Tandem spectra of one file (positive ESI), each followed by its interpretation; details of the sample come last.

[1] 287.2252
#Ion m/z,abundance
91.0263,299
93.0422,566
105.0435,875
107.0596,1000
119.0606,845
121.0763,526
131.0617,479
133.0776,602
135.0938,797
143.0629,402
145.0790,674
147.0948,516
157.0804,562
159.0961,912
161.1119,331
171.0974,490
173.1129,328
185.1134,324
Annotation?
Low-mass fragments fit 119.0606 C7H7N2+. No confident formula. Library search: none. It comes off at 260 s.

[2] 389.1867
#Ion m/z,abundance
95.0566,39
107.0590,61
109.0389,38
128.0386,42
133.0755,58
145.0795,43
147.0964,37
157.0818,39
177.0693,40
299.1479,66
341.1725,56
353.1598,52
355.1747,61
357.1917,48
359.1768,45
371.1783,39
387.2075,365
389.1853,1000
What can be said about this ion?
Best ion formula, uncertain: C24H25N2O3+. This scan alone may not settle the call. It comes off at 262 s.

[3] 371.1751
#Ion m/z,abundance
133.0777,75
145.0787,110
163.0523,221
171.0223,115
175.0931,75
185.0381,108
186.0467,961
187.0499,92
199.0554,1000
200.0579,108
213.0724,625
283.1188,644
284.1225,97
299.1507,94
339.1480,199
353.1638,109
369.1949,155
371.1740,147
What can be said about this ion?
Neutral losses: H2O to 353.1638, CH4O to 339.1480. No confident formula. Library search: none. It comes off at 267 s.

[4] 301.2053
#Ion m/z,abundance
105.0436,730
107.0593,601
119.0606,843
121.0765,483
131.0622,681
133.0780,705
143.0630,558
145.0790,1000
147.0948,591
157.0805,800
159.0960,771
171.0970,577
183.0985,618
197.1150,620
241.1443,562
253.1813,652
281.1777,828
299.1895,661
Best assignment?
No confident formula. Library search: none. It comes off at 269 s.

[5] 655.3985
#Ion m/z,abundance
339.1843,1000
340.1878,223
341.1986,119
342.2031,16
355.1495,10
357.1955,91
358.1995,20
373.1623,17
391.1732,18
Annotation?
Ion formula C40H56NaO6+; adduct and structure open. Some main peaks are unassigned, so the spectrum may be mixed. It comes off at 273 s.

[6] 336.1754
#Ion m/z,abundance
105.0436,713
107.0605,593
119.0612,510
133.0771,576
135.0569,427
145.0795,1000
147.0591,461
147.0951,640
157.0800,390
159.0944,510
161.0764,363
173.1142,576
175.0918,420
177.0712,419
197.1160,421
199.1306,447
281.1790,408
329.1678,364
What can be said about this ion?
Low-mass fragments fit 107.0605 C6H7N2+. No confident formula. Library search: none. It comes off at 278 s.

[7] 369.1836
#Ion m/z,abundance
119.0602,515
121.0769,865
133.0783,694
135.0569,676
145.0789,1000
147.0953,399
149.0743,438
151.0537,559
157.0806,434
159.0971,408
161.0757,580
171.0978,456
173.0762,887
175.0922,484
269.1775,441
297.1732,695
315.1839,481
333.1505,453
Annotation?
Best ion formula, uncertain: C21H25N2O4+. Some main peaks are unassigned, so the spectrum may be mixed. It comes off at 282 s.

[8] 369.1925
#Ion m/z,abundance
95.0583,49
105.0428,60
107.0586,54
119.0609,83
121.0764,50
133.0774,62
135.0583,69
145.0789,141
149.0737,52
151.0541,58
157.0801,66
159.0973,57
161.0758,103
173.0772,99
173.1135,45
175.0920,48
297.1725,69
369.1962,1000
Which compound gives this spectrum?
Low-mass fragments fit 119.0609 C7H7N2+. No confident formula. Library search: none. It comes off at 283 s.

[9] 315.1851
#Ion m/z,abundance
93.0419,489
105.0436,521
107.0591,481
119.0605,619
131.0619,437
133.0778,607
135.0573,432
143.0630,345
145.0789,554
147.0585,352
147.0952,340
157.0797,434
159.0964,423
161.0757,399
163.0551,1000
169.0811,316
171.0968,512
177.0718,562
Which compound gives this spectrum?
Low-mass fragments fit 119.0605 C7H7N2+. No confident formula. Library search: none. It comes off at 287 s.

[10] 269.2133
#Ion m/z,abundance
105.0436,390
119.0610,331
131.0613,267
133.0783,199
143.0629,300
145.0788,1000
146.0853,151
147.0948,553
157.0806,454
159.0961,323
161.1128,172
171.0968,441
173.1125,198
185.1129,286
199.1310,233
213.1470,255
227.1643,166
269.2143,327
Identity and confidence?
No confident formula. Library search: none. It comes off at 288 s.

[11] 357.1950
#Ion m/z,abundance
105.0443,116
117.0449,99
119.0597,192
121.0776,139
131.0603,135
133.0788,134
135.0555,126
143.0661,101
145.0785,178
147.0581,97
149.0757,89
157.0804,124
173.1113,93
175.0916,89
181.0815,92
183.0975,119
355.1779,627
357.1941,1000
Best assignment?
Low-mass fragments fit 117.0449 C7H5N2+, 105.0443 C6H5N2+. No confident formula. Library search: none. It comes off at 289 s.

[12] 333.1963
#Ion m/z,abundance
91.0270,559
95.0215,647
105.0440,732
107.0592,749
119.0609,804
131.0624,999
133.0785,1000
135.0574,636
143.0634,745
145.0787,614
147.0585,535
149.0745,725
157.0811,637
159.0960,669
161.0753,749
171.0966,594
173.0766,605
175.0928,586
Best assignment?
Low-mass fragments fit 119.0609 C7H7N2+. No confident formula. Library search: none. It comes off at 290 s.

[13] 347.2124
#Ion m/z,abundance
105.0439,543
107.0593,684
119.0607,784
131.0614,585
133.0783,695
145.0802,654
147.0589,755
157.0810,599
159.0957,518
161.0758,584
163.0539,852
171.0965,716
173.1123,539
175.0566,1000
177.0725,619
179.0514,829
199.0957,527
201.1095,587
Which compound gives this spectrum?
Low-mass fragments fit 119.0607 C7H7N2+. No confident formula. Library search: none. It comes off at 291 s.

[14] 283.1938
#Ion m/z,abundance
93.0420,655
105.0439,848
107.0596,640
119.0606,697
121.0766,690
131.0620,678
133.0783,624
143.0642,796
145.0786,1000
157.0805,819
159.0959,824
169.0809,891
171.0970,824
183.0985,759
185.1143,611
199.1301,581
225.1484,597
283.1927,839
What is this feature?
Low-mass fragments fit 119.0606 C7H7N2+. No confident formula. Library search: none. It comes off at 292 s.

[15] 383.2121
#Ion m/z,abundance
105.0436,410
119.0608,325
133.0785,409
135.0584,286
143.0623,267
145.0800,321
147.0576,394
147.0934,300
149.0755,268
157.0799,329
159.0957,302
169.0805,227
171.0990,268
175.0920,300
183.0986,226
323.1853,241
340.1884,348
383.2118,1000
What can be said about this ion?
Low-mass fragments fit 119.0608 C7H7N2+. No confident formula. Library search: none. It comes off at 292 s.

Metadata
Species: Sarcophyton glaucum
MS platform: maXis
Sample metadata: method: C18 reverse phase, ESI positive, maXis; extract: dichloromethane-methanol (1:1); material: soft coral tissue, dried; genotype: clade D; latitude and longitude as deposited: 7.70 N, 134.56 E
Project: Sarcophyton coral samples from Palau
